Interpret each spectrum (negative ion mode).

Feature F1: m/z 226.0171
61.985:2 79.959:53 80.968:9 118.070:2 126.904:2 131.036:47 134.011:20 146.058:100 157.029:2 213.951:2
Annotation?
Likely calcium adduct ion: CaC11H8NO2-. Confidence 0.77. Observed at 0.4 min.

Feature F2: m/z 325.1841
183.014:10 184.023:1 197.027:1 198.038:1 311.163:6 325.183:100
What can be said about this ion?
Ion formula C18H29O3S-; adduct and structure open. A better scan would help confirm this. Observed at 0.4 min.

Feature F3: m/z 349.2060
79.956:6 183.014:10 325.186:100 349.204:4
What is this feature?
Best ion formula, uncertain: C17H33O5S-. Another ion of the same compound would help confirm this. Some main peaks are unassigned, so the spectrum may be mixed. Observed at 0.4 min.

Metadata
Source: Homo sapiens
MS platform: ABI Sciex 6600 TripleTOF
Sample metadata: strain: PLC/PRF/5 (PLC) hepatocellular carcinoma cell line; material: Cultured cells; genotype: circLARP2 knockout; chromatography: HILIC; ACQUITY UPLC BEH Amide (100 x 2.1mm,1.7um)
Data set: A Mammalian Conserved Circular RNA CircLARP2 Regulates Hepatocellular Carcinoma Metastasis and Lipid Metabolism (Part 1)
